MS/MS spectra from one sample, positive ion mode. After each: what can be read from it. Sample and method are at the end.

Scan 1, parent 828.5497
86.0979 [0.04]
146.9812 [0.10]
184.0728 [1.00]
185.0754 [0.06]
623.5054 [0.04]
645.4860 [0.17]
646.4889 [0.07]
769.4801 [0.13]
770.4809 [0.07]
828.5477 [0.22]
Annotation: Best ion formula, uncertain: C46H80NNaO8P+. Eluted at 8.7 min.
Fragment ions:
  m/z 146.9812 C2H5NaO4P+
  m/z 769.4801 C43H71NaO8P+ (C3H9N lost)
  m/z 828.5477 C46H80NNaO8P+ (precursor)

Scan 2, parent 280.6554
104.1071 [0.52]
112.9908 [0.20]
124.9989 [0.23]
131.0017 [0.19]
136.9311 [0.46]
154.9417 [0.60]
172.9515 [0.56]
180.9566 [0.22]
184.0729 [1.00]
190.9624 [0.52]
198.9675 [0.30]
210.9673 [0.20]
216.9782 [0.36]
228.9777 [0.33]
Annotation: Reads as inorganic or metal-containing ion. A better scan would help confirm this. Eluted at 6.6 min.

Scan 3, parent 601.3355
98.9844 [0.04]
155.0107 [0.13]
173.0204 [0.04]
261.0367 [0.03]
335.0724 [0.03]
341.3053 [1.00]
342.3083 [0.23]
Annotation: Likely the lipid LPI 18:0 (C27H53O12P, [M+H]+). Eluted at 6.9 min.
Fragment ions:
  m/z 155.0107 C3H8O5P+
  m/z 341.3053 C21H41O3+

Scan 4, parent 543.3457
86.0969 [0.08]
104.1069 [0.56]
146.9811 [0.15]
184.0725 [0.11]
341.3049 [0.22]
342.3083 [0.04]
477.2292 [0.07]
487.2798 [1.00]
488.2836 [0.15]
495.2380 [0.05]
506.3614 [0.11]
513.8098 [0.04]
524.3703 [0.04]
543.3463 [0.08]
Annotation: Formula: undetermined. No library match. Eluted at 7.0 min.

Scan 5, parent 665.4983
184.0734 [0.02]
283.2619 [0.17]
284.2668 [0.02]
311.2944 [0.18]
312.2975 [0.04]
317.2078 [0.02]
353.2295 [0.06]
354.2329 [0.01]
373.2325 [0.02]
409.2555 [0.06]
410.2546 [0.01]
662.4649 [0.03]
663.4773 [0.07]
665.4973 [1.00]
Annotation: Best ion formula, uncertain: C37H70NaO8+. Eluted at 8.9 min.
Fragment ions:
  m/z 184.0734 C9H12O4+•
  m/z 283.2619 C18H35O2+
  m/z 311.2944 C20H39O2+
  m/z 317.2078 C18H30NaO3+
  m/z 353.2295 C18H34NaO5+
  m/z 409.2555 C21H38NaO6+
  m/z 665.4973 C37H70NaO8+ (precursor)

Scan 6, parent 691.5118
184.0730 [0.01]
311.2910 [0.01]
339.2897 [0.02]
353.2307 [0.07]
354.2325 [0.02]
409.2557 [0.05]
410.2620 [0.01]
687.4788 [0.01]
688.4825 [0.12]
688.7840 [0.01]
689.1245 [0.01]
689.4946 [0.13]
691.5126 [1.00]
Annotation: Best ion formula, uncertain: C39H72NaO8+. Eluted at 8.9 min.

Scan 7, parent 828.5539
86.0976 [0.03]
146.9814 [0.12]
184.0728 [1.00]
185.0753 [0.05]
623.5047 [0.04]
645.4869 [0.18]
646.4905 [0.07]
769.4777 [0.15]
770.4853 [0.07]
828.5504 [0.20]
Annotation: Best ion formula, uncertain: C46H80NNaO8P+. Likely class: Glycerophospholipids. Eluted at 8.7 min.
Fragment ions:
  m/z 146.9814 C2H5NaO4P+
  m/z 769.4777 C43H71NaO8P+ (C3H9N lost)
  m/z 828.5504 C46H80NNaO8P+ (precursor)

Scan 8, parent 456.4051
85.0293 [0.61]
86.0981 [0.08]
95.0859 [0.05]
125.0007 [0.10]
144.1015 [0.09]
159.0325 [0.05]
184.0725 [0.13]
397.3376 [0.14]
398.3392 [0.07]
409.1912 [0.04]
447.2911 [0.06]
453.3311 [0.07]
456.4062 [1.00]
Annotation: The ion is C27H54NO4+. A better scan would help confirm this. Eluted at 8.3 min.

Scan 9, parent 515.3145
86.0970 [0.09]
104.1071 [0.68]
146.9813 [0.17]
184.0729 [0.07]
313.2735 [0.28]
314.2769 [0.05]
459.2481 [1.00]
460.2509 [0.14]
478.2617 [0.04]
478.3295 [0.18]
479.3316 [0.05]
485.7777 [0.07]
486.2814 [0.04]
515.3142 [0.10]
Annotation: Formula: undetermined. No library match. Eluted at 6.4 min.

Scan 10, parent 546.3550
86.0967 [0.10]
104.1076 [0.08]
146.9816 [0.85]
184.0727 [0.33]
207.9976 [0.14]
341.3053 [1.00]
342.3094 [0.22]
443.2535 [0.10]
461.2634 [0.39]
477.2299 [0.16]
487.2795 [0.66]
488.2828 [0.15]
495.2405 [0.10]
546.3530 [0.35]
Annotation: Likely the lipid LPC 18:0 (C26H54NO7P, [M+Na]+). Eluted at 6.9 min.
Fragment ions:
  m/z 86.0967 C5H12N+
  m/z 104.1076 C5H14NO+
  m/z 146.9816 C2H5NaO4P+
  m/z 207.9976 C3H8NNaO6P+
  m/z 341.3053 C21H41O3+
  m/z 443.2535 C21H41NaO6P+
  m/z 461.2634 C21H43NaO7P+ (C5H11N lost)
  m/z 487.2795 C23H45NaO7P+ (C3H9N lost)
  m/z 546.3530 C26H54NNaO7P+ (precursor)

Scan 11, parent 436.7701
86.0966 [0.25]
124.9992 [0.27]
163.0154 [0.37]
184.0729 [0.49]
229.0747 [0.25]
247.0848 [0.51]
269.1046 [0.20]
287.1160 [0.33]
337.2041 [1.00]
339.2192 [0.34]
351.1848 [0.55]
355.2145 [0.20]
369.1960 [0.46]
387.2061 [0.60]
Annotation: Formula: undetermined. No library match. Eluted at 7.5 min.

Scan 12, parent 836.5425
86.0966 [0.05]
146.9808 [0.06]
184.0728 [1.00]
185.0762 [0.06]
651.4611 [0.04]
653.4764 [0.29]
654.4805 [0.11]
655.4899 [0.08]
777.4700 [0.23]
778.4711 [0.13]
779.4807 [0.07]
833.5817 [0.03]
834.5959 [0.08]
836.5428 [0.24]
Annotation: [M+H]+ of C46H78NO10P; a weak lead is CCCc1oc(CCCCCCCCC(=O)OCC(COP(=O)([O-])OCC[N+](C)(C)C)OC(=O)CCCC=CCC=CCC=CCC=CCCCCCO)c(C)c1C or something close to it. A better scan would help confirm this. Eluted at 8.7 min.
Fragment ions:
  m/z 86.0966 C5H12N+
  m/z 184.0728 C5H15NO4P+
  m/z 777.4700 C43H70O10P+ (C3H9N lost)
  m/z 779.4807 C43H72O10P+ (C3H7N lost)
  m/z 836.5428 C46H79NO10P+ (precursor)

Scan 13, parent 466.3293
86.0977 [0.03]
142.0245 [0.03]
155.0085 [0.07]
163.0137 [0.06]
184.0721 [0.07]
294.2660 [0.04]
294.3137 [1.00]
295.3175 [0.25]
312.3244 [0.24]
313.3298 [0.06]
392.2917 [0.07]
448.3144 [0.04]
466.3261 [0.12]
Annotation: Likely the lipid LPE O-18:1 (C23H48NO6P, [M+H]+). A better scan would help confirm this. Eluted at 7.2 min.
Fragment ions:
  m/z 184.0721 C5H15NO4P+
  m/z 294.3137 C20H40N+
  m/z 312.3244 C20H42NO+
  m/z 392.2917 C20H43NO4P+ (C3H6O2 lost)
  m/z 466.3261 C23H49NO6P+ (precursor)

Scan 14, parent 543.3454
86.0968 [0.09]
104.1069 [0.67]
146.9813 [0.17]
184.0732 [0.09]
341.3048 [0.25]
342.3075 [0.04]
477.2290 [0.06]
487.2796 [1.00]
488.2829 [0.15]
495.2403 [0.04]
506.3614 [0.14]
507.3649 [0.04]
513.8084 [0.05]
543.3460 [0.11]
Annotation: Formula: undetermined. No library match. Eluted at 7.1 min.

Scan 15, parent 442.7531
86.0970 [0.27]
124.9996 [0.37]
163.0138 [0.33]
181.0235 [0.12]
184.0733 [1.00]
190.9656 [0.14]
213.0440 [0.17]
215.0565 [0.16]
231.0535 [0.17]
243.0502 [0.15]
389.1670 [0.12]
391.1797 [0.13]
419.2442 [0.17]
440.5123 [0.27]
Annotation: Formula: undetermined. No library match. Eluted at 7.7 min.

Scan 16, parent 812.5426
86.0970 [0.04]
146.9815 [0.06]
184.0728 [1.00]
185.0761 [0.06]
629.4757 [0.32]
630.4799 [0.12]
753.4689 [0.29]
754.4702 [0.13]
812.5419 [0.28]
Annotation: Best ion formula, uncertain: C42H80NNaO10P+. Eluted at 8.4 min.
Fragment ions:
  m/z 146.9815 C2H5NaO4P+
  m/z 753.4689 C39H71NaO10P+ (C3H9N lost)
  m/z 812.5419 C42H80NNaO10P+ (precursor)

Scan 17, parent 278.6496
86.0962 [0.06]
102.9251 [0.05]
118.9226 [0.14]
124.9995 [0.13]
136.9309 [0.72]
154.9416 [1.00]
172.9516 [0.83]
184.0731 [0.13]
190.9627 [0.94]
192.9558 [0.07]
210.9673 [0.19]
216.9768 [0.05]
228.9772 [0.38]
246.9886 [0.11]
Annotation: Reads as inorganic or metal-containing ion. Eluted at 7.0 min.

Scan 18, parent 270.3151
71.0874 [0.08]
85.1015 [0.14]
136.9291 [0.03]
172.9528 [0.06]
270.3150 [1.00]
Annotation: The ion is C18H40N+. A better scan would help confirm this. Eluted at 7.3 min.

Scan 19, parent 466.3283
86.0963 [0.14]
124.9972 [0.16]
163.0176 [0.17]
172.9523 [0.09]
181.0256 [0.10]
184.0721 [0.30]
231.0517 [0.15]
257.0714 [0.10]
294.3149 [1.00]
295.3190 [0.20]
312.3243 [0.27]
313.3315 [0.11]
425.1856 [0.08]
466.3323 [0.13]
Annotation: Likely the lipid LPE O-18:1 (C23H48NO6P, [M+H]+). Eluted at 7.3 min.
Fragment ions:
  m/z 86.0963 C5H12N+
  m/z 181.0256 C5H10O5P+
  m/z 184.0721 C5H15NO4P+
  m/z 294.3149 C20H40N+
  m/z 312.3243 C20H42NO+
  m/z 466.3323 C23H49NO6P+ (precursor)

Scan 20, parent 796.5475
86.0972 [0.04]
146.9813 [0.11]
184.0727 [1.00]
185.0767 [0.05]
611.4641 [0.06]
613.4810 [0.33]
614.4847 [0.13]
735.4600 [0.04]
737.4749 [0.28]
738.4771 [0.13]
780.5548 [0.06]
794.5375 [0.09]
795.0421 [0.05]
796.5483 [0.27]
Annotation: Best ion formula, uncertain: C42H80NNaO9P+. Eluted at 9.0 min.
Fragment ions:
  m/z 86.0972 C5H12N+
  m/z 146.9813 C2H5NaO4P+
  m/z 737.4749 C39H71NaO9P+ (C3H9N lost)
  m/z 796.5483 C42H80NNaO9P+ (precursor)

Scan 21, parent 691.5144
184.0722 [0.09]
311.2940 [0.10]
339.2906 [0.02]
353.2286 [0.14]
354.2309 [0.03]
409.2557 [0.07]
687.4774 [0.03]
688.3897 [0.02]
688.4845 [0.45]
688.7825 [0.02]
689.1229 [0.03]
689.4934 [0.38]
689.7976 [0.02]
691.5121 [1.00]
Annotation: Likely formula C39H72O8 ([M+Na]+, ion C39H72NaO8+). Eluted at 8.9 min.

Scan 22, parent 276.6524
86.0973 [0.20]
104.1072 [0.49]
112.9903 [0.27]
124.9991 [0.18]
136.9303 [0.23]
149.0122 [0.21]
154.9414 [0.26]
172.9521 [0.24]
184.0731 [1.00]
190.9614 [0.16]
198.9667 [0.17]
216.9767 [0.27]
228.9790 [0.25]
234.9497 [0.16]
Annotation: Reads as inorganic or metal-containing ion. A better scan would help confirm this. Eluted at 6.4 min.

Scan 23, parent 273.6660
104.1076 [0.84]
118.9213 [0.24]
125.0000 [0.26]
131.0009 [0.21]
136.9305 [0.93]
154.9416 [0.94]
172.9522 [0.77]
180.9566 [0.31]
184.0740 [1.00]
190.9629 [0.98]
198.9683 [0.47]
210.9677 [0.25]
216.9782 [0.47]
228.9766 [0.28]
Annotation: Reads as inorganic or metal-containing ion. Eluted at 6.8 min.

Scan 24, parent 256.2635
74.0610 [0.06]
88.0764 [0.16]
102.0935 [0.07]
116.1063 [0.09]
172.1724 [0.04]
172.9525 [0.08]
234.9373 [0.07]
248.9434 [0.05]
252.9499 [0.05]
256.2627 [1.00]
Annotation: The ion is C16H34NO+. A better scan would help confirm this. Eluted at 7.7 min.

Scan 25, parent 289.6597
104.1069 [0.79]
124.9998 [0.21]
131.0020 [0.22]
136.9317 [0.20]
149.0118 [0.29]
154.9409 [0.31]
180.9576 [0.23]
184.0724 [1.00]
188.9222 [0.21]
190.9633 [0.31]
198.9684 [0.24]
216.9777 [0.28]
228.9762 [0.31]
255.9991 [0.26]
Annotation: Formula: undetermined. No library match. Eluted at 6.6 min.

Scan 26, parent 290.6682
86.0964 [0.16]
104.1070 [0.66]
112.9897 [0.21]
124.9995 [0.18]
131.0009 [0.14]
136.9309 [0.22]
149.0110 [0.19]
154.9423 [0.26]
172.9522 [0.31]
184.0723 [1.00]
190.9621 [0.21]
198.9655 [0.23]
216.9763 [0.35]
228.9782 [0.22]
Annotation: Formula: undetermined. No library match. Eluted at 7.0 min.

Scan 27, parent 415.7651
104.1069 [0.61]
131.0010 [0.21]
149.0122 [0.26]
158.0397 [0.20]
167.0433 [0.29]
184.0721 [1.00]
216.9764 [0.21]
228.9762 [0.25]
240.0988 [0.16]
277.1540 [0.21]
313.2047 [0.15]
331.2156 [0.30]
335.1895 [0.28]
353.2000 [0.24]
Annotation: Formula: undetermined. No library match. Eluted at 6.5 min.

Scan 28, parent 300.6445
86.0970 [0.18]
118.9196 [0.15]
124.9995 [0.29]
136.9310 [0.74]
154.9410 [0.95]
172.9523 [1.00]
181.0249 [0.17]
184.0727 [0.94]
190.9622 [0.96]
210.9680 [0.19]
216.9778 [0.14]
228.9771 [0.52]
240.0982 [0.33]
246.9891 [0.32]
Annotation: Reads as inorganic or metal-containing ion. Eluted at 6.9 min.

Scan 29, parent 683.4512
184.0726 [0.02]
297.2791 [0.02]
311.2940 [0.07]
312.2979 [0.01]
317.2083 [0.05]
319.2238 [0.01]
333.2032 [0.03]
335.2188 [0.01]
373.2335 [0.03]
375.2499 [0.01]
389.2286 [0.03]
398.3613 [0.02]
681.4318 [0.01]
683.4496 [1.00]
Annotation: Likely formula C39H64O8 ([M+Na]+, ion C39H64NaO8+). Eluted at 8.7 min.
Fragment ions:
  m/z 184.0726 C9H12O4+•
  m/z 297.2791 C19H37O2+
  m/z 311.2940 C20H39O2+
  m/z 317.2083 C18H30NaO3+
  m/z 319.2238 C18H32NaO3+
  m/z 333.2032 C18H30NaO4+
  m/z 335.2188 C18H32NaO4+
  m/z 373.2335 C21H34NaO4+
  m/z 375.2499 C21H36NaO4+
  m/z 389.2286 C21H34NaO5+
  m/z 683.4496 C39H64NaO8+ (precursor)
Possible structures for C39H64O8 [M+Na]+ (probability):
  CCCc1oc(CCCCCCCCC(=O)OCC(CO)OC(=O)CCCCCCCCc2oc(CCCO)c(C)c2C)c(C)c1C (in silico) (0.07)
  CCCc1oc(CCCCCCCCC(=O)OCC(CO)OC(=O)CCCCCCCCc2oc(CCC)c(CO)c2C)c(C)c1C (in silico) (0.04)
  not listed (0.89)

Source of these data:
Sample origin: Mus musculus
Mass spectrometer: impact
Preparation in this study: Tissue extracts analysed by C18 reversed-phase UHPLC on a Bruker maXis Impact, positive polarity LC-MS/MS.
Sample: treatment: GBS colonization; material: uterus; method: C18 RP-UHPLC positive maXis Impact
